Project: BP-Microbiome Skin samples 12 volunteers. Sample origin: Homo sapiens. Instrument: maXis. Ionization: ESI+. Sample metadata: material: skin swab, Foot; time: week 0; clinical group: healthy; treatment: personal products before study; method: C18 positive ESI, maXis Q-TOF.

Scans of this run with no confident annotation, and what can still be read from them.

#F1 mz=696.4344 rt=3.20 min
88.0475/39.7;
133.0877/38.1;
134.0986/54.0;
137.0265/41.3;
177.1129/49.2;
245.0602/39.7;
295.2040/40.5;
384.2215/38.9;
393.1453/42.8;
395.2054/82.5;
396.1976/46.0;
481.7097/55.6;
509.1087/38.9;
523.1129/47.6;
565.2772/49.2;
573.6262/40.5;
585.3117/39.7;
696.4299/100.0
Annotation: Ion formula probably C30H66NO16+. This scan alone may not settle the call. Some main peaks are unassigned, so the spectrum may be mixed.

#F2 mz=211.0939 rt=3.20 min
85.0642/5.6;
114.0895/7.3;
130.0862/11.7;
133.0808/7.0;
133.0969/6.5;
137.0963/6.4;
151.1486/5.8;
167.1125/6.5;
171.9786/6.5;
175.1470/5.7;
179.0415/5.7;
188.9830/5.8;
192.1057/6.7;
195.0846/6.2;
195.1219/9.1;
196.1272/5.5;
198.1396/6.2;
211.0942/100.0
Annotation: The ion is C9H16NaO4+. Another ion of the same compound would help confirm this.

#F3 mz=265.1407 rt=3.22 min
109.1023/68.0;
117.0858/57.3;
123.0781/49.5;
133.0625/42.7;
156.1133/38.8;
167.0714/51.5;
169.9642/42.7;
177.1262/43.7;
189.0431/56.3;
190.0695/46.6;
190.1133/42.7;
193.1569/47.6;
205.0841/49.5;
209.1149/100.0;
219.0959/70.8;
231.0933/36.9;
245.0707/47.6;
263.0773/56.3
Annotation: Fragments with one fitting formula: 109.1023 C8H13+.

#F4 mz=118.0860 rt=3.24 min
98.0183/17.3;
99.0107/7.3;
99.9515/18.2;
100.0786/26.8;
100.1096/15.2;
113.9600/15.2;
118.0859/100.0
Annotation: Ion formula probably C5H12NO2+.

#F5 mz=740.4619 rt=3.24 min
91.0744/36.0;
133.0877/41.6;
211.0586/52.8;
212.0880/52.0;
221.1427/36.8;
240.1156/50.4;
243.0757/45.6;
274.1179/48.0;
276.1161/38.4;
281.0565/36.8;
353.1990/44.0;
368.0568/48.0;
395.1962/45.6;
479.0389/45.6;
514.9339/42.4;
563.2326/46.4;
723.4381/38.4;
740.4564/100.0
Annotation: Ion formula probably C32H70NO17+. This scan alone may not settle the call.

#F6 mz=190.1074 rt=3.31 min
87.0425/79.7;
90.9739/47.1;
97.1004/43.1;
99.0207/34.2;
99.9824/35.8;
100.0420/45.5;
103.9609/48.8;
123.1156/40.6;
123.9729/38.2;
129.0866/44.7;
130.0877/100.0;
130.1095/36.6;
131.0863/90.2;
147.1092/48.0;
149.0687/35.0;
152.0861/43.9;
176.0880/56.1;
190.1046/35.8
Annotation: Ion formula probably C8H16NO4+. Some main peaks are unassigned, so the spectrum may be mixed.

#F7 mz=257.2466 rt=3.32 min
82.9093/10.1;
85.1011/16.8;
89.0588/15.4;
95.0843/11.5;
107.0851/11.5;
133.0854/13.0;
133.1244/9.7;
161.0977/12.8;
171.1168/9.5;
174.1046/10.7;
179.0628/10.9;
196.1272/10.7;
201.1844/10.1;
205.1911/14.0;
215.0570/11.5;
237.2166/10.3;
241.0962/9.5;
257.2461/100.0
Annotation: Ion formula probably C16H33O2+.

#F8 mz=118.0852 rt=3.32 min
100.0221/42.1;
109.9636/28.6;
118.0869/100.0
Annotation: Ion formula probably C5H12NO2+.
